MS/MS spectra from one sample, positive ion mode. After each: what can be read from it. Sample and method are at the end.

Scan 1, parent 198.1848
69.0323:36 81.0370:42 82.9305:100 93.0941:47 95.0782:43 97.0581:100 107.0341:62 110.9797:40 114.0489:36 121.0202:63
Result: Tentative composition C12H24NO+. Some main peaks are unassigned, so the spectrum may be mixed. Observed at 14.2 min. CE 35.

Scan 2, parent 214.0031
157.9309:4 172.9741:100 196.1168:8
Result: Reads as inorganic or metal-containing ion. Observed at 14.2 min. CE 35.

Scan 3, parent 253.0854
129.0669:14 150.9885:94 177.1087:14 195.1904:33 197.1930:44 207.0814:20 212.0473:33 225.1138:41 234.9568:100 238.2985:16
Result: Tentative composition C16H13O3+. Some main peaks are unassigned, so the spectrum may be mixed. Observed at 14.2 min. CE 35.

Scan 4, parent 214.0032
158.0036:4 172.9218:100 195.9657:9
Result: Reads as inorganic or metal-containing ion. Observed at 14.2 min. CE 35.

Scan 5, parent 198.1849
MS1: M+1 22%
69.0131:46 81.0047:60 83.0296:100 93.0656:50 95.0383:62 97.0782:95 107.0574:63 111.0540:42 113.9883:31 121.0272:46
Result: Tentative composition C12H24NO+. Some main peaks are unassigned, so the spectrum may be mixed. Observed at 14.2 min. CE 35.

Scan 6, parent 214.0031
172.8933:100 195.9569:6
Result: Reads as inorganic or metal-containing ion. Observed at 13.8 min. CE 35.

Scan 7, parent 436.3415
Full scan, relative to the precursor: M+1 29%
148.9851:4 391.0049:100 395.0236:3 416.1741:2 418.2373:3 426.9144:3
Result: Tentative composition C26H46NO4+. Some main peaks are unassigned, so the spectrum may be mixed. Observed at 14.5 min. CE 35.

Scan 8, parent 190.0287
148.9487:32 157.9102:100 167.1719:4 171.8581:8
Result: Reads as inorganic or metal-containing ion. Observed at 14.5 min. CE 35.

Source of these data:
Mass spectrometer: LTQ-FT (Thermo Fisher Scientific)
Run details: blank injection
Dataset: LC-MS analysis of parsley
